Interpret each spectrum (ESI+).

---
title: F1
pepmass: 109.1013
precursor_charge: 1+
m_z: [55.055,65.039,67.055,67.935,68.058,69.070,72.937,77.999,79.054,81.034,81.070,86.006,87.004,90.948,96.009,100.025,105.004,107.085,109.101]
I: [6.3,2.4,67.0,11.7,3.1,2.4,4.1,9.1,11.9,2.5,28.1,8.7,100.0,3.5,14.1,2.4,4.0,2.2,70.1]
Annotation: Ion formula C8H13+; adduct and structure open. Observed at 3.4 min.

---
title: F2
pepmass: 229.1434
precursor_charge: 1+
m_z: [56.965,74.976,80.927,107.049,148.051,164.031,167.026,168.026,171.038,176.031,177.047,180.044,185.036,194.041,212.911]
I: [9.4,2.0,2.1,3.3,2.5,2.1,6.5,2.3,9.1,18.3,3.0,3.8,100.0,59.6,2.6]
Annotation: Ion formula C12H21O4+; adduct and structure open. This ion alone may not settle the call. Some main peaks are unassigned, so the spectrum may be mixed. Observed at 3.4 min.

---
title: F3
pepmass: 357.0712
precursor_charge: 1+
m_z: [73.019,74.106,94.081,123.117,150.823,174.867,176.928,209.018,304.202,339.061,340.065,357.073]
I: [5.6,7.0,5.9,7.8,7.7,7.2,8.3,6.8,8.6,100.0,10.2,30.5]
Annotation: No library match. No confident formula. Neutral losses: H2O to 339.061. Small ions: 123.117 C9H15+. Observed at 3.4 min.

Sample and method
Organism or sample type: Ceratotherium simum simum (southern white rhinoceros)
MS platform: Q Exactive
Health: healthy
Setting: zoo
Extract: methanol-water (1:1)
Material: feces
Method: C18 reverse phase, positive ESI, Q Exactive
Latitude and longitude as deposited: 32.88 N, 117.23 W
Sex: female
Data set: SD Zoo - Rhino fecal samples 2019
